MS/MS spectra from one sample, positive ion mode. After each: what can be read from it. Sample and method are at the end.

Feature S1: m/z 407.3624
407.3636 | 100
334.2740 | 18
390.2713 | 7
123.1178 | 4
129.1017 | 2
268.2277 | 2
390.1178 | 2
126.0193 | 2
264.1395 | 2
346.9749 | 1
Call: Low-mass fragments fit 126.0193 C5H4NO3+, 123.1178 C9H15+. It comes off at 1.3 min.

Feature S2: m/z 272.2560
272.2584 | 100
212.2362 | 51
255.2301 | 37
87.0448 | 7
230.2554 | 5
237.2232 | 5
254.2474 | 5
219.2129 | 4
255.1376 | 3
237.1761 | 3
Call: Losses from the precursor: NH3 to 255.2301. It comes off at 1.2 min.

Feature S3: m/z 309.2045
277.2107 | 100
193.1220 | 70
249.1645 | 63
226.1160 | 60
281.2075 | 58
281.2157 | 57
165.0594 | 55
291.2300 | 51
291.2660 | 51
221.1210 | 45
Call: No confident match or formula. It comes off at 1.4 min.

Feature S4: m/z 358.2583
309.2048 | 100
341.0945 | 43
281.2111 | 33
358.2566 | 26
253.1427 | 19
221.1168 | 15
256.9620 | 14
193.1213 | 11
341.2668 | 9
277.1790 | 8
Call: Tentative composition C19H36NO5+. (p = 0.54). It comes off at 1.4 min.
Peak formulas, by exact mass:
  358.2566 C19H36NO5+ precursor
  309.2048 C18H29O4+ (CH7NO lost)
  281.2111 C17H29O3+ (C2H7NO2 lost)
  277.1790 C17H25O3+ (C2H11NO2 lost)
  193.1213 C12H17O2+ (C7H19NO3 lost)

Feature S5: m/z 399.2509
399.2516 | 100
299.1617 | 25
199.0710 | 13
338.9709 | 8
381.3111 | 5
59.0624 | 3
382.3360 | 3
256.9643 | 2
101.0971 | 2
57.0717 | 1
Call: [M+H]+ of C18H39O7P: Tri(butoxyethyl)phosphate, CCCCOCCOP(=O)(OCCOCCCC)OCCOCCCC. It comes off at 1.3 min.

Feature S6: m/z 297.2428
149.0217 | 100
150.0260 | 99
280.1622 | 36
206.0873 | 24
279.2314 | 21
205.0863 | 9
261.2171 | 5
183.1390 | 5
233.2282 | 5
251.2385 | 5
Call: Tentative composition C18H33O3+. This ion alone may not settle the call. Much of the strong signal is not assigned to this ion. It comes off at 0.9 min.

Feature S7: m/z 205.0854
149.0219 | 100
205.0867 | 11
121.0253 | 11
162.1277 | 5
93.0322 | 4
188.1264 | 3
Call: Composition C12H13O3+; not identified further. A better scan would help confirm this. It comes off at 1.0 min.

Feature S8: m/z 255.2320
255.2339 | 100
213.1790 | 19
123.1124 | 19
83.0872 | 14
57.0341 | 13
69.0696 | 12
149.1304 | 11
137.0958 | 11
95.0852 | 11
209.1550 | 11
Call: Tentative composition C16H31O2+. It comes off at 1.4 min.

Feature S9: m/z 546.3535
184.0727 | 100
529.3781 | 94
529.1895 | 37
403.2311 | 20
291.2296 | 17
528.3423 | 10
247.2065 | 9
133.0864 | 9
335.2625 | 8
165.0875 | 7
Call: Composition C28H53NO7P+; not identified further. A better scan would help confirm this. It comes off at 1.4 min.

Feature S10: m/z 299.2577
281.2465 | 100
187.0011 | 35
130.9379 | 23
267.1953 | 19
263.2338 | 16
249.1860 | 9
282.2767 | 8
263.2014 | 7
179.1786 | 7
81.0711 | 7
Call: C18H35O3+; most likely C18H34O3 as [M+H]+. No structure assigned. A better scan would help confirm this. (p = 0.84). It comes off at 0.9 min.
Peak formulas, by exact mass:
  281.2465 C18H33O2+ (H2O lost)
  179.1786 C13H23+ (C5H12O3 lost)

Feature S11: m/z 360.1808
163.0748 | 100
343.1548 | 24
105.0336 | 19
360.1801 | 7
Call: [M+NH4]+ of C20H22O5; a weak lead is Di(propylene glycol) dibenzoate, CC(COCC(C)OC(=O)c1ccccc1)OC(=O)c1ccccc1 or something close to it. (p = 0.58). It comes off at 1.0 min.
Ranked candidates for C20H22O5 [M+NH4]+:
  40% Di(propylene glycol) dibenzoate, CC(COCC(C)OC(=O)c1ccccc1)OC(=O)c1ccccc1
  8% 3-(3-benzoyloxypropoxy)propyl benzoate, O=C(OCCCOCCCOC(=O)c1ccccc1)c1ccccc1
  4% 2-(2-benzoyloxypropoxy)propyl benzoate, CC(COC(=O)c1ccccc1)OCC(C)OC(=O)c1ccccc1
  3% 2-(1-benzoyloxypropan-2-yloxy)propyl benzoate, CC(COC(=O)c1ccccc1)OC(C)COC(=O)c1ccccc1
  45% none of these
Peak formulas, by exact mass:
  360.1801 C20H26NO5+ precursor
  343.1548 C20H23O5+ (NH3 lost)
  163.0748 C10H11O2+ (C10H15NO3 lost)
  105.0336 C7H5O+

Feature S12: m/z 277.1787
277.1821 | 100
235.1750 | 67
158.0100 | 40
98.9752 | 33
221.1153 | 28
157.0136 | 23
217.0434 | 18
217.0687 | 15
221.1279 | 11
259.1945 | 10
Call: Losses from the precursor: C4H8 to 221.1153. It comes off at 0.9 min.

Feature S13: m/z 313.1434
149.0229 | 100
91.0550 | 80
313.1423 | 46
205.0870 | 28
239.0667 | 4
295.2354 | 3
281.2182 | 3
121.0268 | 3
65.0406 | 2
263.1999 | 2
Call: Tentative formulas, best first: C19H21O4+, score 0.87. Top candidate: [M+H]+ of C19H20O4. Under C19H21O4+: main product ions: 205.0870 C12H13O3+, 149.0229 C8H5O3+, 91.0550 C7H7+. It comes off at 0.9 min.

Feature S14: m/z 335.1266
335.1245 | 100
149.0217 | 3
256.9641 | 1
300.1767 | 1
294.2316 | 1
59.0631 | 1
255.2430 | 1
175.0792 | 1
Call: Composition C19H20NaO4+; not identified further. This ion alone may not settle the call. It comes off at 1.4 min.

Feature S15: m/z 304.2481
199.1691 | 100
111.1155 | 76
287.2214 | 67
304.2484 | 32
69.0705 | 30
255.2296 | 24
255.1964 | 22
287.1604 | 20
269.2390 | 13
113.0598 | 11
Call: Tentative composition C16H34NO4+. A better scan would help confirm this. (p = 0.80). It comes off at 1.6 min.
Ranked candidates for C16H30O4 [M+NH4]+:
  20% 2,2,4-Trimethyl-1,3-pentadienol diisobutyrate, CC(C)C(=O)OCC(C)(C)C(OC(=O)C(C)C)C(C)C
  3% Dimethyl tetradecanedioate, COC(=O)CCCCCCCCCCCCC(=O)OC
  3% 2,4,4-trimethylpentane-1,3-diyl bis(2-methylpropanoate), CC(C)C(=O)OCC(C)C(OC(=O)C(C)C)C(C)(C)C
  74% none of these
Peak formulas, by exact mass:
  304.2484 C16H34NO4+ precursor
  287.2214 C16H31O4+ (NH3 lost)
  255.1964 C15H27O3+ (CH7NO lost)
  199.1691 C12H23O2+ (C4H11NO2 lost)
  113.0598 C6H9O2+ (C10H25NO2 lost)
  69.0705 C5H9+

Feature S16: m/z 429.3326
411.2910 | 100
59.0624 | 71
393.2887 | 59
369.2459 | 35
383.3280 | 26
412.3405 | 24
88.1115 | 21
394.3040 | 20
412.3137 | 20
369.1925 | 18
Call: Losses from the precursor: CH2O2 to 383.3280. Low-mass fragments fit 88.1115 C5H14N+. It comes off at 1.2 min.

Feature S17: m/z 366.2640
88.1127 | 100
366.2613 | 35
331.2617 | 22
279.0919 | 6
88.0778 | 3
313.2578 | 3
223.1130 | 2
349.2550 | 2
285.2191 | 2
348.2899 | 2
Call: Tentative formulas, best first: C21H36NO4+, score 0.17. Low-mass fragments fit 88.1127 C5H14N+. It comes off at 1.0 min.

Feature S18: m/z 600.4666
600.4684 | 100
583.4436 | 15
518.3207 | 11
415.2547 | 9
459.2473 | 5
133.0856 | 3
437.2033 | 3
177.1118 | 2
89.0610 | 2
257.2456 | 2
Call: [M+NH4]+ of C30H62O10; a weak lead is Polidocanol, CCCCCCCCCCCCOCCOCCOCCOCCOCCOCCOCCOCCOCCO or something close to it. Class: Organooxygen compounds. (p = 0.64). It comes off at 1.6 min.
Ranked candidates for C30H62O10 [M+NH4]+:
  64% Polidocanol, CCCCCCCCCCCCOCCOCCOCCOCCOCCOCCOCCOCCOCCO
  3% CCCCCCCCCCC(C)OCCOCCOCCOCCOCCOCCOCCOCCOCCO (in silico)
  33% none of these
Peak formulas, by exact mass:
  600.4684 C30H66NO10+ precursor
  583.4436 C30H63O10+ (NH3 lost)
  415.2547 C18H39O10+ (C12H27N lost)
  257.2456 C16H33O2+
  177.1118 C8H17O4+
  133.0856 C6H13O3+

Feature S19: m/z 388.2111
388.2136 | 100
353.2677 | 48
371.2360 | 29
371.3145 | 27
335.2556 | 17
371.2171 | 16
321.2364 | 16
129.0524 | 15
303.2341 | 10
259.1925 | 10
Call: Not annotated. It comes off at 0.9 min.

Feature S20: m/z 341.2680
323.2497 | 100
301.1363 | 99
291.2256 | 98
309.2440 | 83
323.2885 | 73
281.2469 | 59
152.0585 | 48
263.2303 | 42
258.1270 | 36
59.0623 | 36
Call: Losses from the precursor: C2H4O2 to 281.2469. It comes off at 1.5 min.

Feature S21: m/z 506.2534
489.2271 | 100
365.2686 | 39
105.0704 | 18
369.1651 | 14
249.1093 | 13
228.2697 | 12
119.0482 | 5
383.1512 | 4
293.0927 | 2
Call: Tentative composition C30H36NO6+. (p = 0.57). It comes off at 1.5 min.
Peak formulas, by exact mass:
  489.2271 C30H33O6+ (NH3 lost)
  119.0482 C8H7O+
  105.0704 C8H9+

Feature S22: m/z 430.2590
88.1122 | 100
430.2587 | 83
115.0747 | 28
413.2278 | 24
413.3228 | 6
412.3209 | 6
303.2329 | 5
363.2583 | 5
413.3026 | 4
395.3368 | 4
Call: Tentative formulas, best first: C25H36NO5+, score 0.43. Low-mass fragments fit 88.1122 C5H14N+. It comes off at 0.9 min.

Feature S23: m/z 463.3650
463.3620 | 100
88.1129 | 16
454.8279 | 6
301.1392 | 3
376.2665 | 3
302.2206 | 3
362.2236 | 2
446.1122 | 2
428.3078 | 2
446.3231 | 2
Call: Low-mass fragments fit 88.1129 C5H14N+. It comes off at 1.5 min.

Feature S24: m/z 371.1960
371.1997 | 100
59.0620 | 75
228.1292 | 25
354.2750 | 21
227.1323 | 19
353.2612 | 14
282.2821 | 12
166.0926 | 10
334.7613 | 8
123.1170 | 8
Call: Low-mass fragments fit 123.1170 C9H15+. It comes off at 1.5 min.

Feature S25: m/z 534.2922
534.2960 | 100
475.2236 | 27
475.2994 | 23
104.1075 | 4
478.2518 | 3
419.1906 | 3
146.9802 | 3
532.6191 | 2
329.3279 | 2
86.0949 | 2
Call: A weak lead: LPC 16:0, C24H50NO7P, [M+K]+. This ion alone may not settle the call. (p = 0.50). It comes off at 1.5 min.
Peak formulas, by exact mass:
  534.2960 C24H50KNO7P+ precursor
  475.2236 C21H41KO7P+ (C3H9N lost)
  104.1075 C5H14NO+

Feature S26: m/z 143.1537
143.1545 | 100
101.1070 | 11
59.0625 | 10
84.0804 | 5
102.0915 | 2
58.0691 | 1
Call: C8H19N2+; most likely C8H18N2 as [M+H]+. No structure assigned. Class: Organonitrogen compounds. (p = 0.87). It comes off at 1.5 min.
Ranked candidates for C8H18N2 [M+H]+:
  6% N,N'-di(propan-2-yl)ethene-1,2-diamine, CC(C)NC=CNC(C)C
  6% N,N'-di(propan-2-yl)ethanimidamide, CC(=NC(C)C)NC(C)C
  88% none of these
Peak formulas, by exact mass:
  143.1545 C8H19N2+ precursor
  101.1070 C5H13N2+ (C3H6 lost)
  84.0804 C5H10N+ (C3H9N lost)

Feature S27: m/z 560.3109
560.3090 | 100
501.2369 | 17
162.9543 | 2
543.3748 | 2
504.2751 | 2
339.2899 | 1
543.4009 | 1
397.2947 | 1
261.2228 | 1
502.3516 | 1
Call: A weak lead: LPC 18:1, C26H52NO7P, [M+K]+. A better scan would help confirm this. (p = 0.69). It comes off at 1.6 min.
Peak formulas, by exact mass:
  560.3090 C26H52KNO7P+ precursor
  501.2369 C23H43KO7P+ (C3H9N lost)
  339.2899 C21H39O3+
  261.2228 C18H29O+

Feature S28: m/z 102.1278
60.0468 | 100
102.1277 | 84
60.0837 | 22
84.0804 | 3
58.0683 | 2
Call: Tentative composition C6H16N+. It comes off at 1.3 min.

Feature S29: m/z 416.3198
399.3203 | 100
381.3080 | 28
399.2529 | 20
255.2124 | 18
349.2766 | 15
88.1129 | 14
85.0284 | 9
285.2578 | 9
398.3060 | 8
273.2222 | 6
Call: Tentative composition C23H46NO3S+. It comes off at 1.4 min.

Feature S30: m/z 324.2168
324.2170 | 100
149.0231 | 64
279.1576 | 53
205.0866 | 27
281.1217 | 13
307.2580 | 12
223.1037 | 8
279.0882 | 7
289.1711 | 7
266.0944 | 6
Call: Composition C18H30NO4+; not identified further. A better scan would help confirm this. (p = 0.96). It comes off at 1.5 min.
Peak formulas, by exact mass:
  324.2170 C18H30NO4+ precursor
  279.1576 C16H23O4+ (C2H7N lost)
  149.0231 C8H5O3+ (C10H25NO lost)

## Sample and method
Sample origin: Mus musculus
This injection: treatment: palmitate + oleate; method: QTOF positive mode; material: macrophages; genotype: RAGE knockout
Data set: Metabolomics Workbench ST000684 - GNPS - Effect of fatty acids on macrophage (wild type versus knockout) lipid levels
Tags: Metabolomics Workbench, ST000684, MS analysis
